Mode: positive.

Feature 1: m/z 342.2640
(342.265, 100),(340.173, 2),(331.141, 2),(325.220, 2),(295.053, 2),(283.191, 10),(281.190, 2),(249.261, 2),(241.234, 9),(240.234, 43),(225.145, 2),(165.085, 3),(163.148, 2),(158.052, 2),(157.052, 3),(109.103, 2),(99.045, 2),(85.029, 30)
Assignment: The ion is C19H36NO4+. A better scan would help confirm this. Eluted at 6.1 min.

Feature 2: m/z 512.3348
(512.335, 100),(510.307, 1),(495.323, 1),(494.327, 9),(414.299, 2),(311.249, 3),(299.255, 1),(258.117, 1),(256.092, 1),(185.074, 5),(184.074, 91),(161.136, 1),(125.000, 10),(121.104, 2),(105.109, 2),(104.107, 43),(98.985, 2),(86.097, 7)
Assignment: Tentatively the lipid LPC 16:0;O (C24H50NO8P, [M+H]+). Eluted at 5.9 min.
Peak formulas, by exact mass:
  86.097: C5H12N+
  104.107: C5H14NO+
  125.000: C2H6O4P+
  184.074: C5H15NO4P+
  512.335: C24H51NO8P+ precursor

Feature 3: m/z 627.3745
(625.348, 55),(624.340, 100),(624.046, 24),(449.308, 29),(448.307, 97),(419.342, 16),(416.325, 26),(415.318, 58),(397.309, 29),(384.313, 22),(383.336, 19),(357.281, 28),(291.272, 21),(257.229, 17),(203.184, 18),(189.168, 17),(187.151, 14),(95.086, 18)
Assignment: The ion is C33H55O11+. A better scan would help confirm this. Much of the strong signal is not assigned to this ion. Eluted at 6.1 min.

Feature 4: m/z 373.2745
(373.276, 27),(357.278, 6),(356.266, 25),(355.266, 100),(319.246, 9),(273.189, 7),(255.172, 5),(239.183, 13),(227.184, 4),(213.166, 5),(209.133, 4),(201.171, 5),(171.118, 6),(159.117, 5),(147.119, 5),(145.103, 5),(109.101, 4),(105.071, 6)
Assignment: Ion C24H37O3+, likely [M+H]+ of C24H36O3; structure open. Eluted at 6.1 min.

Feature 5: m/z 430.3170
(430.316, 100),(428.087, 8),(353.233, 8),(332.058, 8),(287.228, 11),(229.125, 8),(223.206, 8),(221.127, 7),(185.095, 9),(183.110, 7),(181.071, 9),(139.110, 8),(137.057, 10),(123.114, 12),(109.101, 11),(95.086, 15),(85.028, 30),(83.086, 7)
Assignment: Ion formula probably C23H44NO6+. A better scan would help confirm this. Eluted at 6.0 min.

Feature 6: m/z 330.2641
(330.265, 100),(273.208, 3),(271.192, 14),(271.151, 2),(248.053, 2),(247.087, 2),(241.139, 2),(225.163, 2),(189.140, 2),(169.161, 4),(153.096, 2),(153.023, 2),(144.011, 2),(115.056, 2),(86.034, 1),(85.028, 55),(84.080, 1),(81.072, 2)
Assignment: The ion is C18H36NO4+. A better scan would help confirm this. Eluted at 5.9 min.
Peak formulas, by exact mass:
  85.028: C4H5O2+
  330.265: C18H36NO4+ precursor

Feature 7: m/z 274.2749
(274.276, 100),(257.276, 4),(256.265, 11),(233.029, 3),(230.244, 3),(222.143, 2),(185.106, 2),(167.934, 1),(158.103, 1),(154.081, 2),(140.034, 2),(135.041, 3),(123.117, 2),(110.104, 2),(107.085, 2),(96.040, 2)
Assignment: Mass differences fit H2O to 256.265. Formula: undetermined. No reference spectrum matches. Eluted at 6.1 min.

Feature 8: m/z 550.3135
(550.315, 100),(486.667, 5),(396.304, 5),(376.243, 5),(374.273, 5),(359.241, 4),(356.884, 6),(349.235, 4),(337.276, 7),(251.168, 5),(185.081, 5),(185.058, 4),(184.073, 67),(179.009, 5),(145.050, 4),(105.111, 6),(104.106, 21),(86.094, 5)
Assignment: Ion formula probably C26H49NO9P+. Eluted at 5.9 min.
Peak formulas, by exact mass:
  104.106: C5H14NO+
  145.050: C6H9O4+
  179.009: C5H8O5P+
  184.073: C5H15NO4P+
  185.058: C5H14O5P+
  185.081: C9H13O4+
  337.276: C24H35N+•
  550.315: C26H49NO9P+ precursor

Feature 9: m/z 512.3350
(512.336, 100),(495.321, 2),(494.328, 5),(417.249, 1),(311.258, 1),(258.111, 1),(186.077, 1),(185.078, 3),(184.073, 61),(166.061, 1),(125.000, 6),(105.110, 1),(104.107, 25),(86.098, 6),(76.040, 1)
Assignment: Tentatively the lipid LPC 16:0;O (C24H50NO8P, [M+H]+). Eluted at 5.9 min.
Peak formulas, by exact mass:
  104.107: C5H14NO+
  125.000: C2H6O4P+
  184.073: C5H15NO4P+
  512.336: C24H51NO8P+ precursor

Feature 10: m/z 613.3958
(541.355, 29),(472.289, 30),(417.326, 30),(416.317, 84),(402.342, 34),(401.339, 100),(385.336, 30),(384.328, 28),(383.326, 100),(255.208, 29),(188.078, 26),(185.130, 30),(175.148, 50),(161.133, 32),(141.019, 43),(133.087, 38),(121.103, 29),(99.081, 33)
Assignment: The ion is C33H57O10+. A better scan would help confirm this. Eluted at 6.1 min.

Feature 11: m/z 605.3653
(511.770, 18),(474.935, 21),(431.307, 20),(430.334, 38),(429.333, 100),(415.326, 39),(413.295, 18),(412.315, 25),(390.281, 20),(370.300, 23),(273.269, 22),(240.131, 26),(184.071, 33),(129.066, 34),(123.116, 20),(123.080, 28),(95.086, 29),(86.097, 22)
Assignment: Mass differences fit C6H8O6 to 429.333. Low-mass fragments fit 129.066 C5H9N2O2+, 123.116 C9H15+, 95.086 C7H11+. Formula: undetermined. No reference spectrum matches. Eluted at 6.1 min.

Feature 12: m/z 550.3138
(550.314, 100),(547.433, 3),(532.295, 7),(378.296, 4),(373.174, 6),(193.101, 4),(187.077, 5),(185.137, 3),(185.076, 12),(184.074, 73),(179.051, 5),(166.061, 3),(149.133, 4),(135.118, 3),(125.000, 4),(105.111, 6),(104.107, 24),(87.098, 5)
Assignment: Ion formula probably C26H49NO9P+. Eluted at 5.9 min.
Peak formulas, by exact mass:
  104.107: C5H14NO+
  125.000: C2H6O4P+
  149.133: C11H17+
  184.074: C5H15NO4P+
  193.101: C15H13+
  550.314: C26H49NO9P+ precursor

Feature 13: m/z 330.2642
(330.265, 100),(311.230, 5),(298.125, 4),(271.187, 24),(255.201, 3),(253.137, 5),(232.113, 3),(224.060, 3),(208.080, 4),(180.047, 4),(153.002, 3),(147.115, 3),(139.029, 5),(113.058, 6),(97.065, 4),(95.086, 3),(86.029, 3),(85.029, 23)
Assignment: Ion formula probably C18H36NO4+. Eluted at 5.9 min.

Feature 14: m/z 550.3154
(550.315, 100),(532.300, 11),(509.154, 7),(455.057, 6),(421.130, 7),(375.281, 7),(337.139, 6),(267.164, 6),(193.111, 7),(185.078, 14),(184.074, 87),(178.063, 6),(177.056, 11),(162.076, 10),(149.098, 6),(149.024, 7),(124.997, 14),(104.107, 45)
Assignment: Ion formula probably C26H49NO9P+. Eluted at 6.0 min.
Peak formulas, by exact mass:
  104.107: C5H14NO+
  149.024: C8H5O3+
  162.076: C6H12NO4+
  178.063: C6H13NO3P+
  184.074: C5H15NO4P+
  550.315: C26H49NO9P+ precursor

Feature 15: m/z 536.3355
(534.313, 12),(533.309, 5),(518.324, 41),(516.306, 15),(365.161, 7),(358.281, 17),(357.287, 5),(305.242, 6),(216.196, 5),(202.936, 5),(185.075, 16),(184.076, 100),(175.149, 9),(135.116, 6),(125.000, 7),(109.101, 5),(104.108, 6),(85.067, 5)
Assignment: Probably PC 18:1, C26H50NO8P, as [M+H]+. Eluted at 6.1 min.
Peak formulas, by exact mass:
  109.101: C8H13+
  125.000: C2H6O4P+
  175.149: C13H19+
  184.076: C12H10NO+
  216.196: C12H26NO2+
  518.324: C26H49NO7P+ (H2O lost)

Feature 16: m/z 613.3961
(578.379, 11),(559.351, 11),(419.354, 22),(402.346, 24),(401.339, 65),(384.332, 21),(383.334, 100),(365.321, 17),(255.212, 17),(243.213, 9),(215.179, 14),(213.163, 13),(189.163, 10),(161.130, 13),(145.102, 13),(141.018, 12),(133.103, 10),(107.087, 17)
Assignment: The ion is C33H57O10+. A better scan would help confirm this. Eluted at 6.1 min.

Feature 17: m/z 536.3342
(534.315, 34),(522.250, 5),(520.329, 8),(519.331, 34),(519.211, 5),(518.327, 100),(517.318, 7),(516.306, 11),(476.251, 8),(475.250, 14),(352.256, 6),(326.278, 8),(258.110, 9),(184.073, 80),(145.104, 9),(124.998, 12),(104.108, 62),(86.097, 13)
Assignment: Ion formula probably C26H51NO8P+. Class: Glycerophospholipids. Eluted at 5.9 min.
Peak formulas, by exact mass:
  86.097: C5H12N+
  104.108: C5H14NO+
  184.073: C5H15NO4P+
  258.110: C8H21NO6P+

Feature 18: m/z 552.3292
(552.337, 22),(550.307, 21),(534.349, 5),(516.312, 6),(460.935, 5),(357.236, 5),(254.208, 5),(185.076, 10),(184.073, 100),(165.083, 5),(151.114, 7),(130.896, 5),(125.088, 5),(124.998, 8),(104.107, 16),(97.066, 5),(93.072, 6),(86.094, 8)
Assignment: Ion formula probably C26H51NO9P+. Eluted at 6.1 min.
Peak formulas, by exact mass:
  104.107: C5H14NO+
  184.073: C5H15NO4P+

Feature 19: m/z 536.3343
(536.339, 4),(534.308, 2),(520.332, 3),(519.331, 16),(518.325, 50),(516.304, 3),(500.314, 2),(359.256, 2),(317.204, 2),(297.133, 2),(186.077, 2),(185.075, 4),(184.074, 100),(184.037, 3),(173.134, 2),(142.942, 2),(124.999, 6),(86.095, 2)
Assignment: Ion C26H51NO8P+, likely [M+H]+ of C26H50NO8P; structure open. Eluted at 6.1 min.
Peak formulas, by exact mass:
  184.074: C5H15NO4P+
  518.325: C26H49NO7P+ (H2O lost)
  536.339: C26H51NO8P+ precursor

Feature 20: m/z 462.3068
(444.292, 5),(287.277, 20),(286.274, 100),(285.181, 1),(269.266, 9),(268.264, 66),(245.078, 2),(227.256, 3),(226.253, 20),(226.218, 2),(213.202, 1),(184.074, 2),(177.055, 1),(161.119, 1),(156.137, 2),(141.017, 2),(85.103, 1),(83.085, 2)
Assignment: Mass differences fit C6H8O6 to 286.274. Ranked ion formulas (unconfirmed): C23H44NO8+, score 0.51. Under C23H44NO8+: peaks explained: 286.274 C17H36NO2+, 268.264 C17H34NO+, 226.253 C15H32N+. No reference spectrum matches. Eluted at 6.0 min.

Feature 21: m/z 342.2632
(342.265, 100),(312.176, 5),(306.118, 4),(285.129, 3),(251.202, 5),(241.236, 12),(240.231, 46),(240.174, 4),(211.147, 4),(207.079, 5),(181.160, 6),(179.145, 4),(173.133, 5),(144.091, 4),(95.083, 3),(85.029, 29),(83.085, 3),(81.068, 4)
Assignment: The ion is C19H36NO4+. A better scan would help confirm this. Eluted at 6.0 min.

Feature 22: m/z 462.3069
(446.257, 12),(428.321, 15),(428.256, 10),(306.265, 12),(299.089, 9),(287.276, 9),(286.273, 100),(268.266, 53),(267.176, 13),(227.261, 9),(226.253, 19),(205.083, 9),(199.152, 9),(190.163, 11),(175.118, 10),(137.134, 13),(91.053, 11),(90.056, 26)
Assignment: Ion formula probably C23H44NO8+. Eluted at 6.1 min.

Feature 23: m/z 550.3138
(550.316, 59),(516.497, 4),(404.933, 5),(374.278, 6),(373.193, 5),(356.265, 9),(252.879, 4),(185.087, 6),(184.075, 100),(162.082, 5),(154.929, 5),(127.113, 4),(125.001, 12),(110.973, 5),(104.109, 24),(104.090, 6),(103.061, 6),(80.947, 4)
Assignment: Ion formula probably C26H49NO9P+. Eluted at 5.9 min.
Peak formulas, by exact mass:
  127.113: C8H15O+
  184.075: C12H10NO+
  550.316: C26H49NO9P+ precursor

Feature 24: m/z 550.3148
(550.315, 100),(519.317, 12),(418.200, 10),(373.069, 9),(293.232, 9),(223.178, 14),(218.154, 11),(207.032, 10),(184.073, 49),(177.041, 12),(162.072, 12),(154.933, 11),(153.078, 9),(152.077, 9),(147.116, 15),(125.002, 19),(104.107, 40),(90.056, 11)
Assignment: Ion formula probably C26H49NO9P+. Eluted at 6.0 min.
Peak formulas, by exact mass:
  90.056: C3H8NO2+
  104.107: C5H14NO+
  147.116: C11H15+
  153.078: C8H11NO2+•
  184.073: C5H15NO4P+
  218.154: C14H20NO+
  293.232: C15H33O5+
  418.200: C19H33NO7P+
  550.315: C26H49NO9P+ precursor

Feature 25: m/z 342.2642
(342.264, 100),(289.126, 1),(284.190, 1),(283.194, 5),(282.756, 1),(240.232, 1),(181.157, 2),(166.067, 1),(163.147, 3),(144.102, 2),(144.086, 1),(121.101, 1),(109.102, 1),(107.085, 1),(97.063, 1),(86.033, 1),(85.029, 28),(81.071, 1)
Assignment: The ion is C19H36NO4+. A better scan would help confirm this. Eluted at 6.1 min.
Peak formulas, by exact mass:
  85.029: C4H5O2+
  107.085: C8H11+
  121.101: C9H13+
  144.102: C7H14NO2+
  240.232: C15H30NO+
  342.264: C19H36NO4+ precursor

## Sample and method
Organism: Homo sapiens
Acquired on: maXis 4G
Preparation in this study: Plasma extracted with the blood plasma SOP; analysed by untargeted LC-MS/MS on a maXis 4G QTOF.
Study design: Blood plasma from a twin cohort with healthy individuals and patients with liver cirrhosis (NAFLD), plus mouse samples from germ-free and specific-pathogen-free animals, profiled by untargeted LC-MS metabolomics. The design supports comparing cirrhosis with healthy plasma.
Material: blood plasma
Clinical group: healthy
Title: Nobel twin study blood plasma
MassIVE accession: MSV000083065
